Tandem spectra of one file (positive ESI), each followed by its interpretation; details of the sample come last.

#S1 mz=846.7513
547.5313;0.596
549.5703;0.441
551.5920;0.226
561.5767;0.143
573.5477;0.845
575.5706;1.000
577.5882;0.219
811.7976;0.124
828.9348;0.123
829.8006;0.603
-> Tentative composition C53H100NO6+. Retention 1659 s.

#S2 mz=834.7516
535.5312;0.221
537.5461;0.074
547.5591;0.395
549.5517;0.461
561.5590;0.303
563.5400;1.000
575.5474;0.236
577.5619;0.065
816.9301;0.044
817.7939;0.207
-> Tentative composition C52H100NO6+. Retention 1661 s.

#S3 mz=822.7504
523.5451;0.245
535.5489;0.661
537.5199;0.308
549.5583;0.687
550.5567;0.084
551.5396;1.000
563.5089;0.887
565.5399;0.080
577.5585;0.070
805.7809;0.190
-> Peaks explained: 551.5396 C36H71O3+, 549.5583 C37H73O2+. Ion C51H100NO6+, likely [M+NH4]+ of C51H96O6; structure open. Retention 1661 s.

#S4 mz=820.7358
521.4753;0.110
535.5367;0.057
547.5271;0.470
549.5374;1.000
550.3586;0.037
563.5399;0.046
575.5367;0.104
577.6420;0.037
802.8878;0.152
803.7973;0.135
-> Tentative composition C51H98NO6+. This scan alone may not settle the call. Retention 1661 s.

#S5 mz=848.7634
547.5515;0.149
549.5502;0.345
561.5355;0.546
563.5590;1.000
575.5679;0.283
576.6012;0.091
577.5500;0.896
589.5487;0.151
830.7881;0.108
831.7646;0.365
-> Composition C53H102NO6+; not identified further. This scan alone may not settle the call. Retention 1661 s.

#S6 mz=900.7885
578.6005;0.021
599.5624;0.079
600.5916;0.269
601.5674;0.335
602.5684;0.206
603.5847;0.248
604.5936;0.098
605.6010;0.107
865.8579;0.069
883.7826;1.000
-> Tentative composition C57H104NO6+. The selected precursor is its M+2 isotope peak. Retention 1663 s.

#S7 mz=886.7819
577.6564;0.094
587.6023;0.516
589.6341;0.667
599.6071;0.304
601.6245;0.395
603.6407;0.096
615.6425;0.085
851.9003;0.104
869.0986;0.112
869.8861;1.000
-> Tentative composition C56H104NO6+. Retention 1663 s.

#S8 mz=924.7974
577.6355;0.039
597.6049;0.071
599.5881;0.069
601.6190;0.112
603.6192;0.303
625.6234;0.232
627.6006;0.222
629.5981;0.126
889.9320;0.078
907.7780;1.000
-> Tentative composition C59H106NO6+. Retention 1665 s.

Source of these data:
Source given for the study: soil microbial community
MS platform: LTQ Orbitrap Velos Pro
Sample metadata: time: 30 min after wet-up; method: LC-MS/MS positive mode, reversed-phase lipidomics; treatment: rewetting with water to 19% gravimetric water; material: arid grassland soil
Data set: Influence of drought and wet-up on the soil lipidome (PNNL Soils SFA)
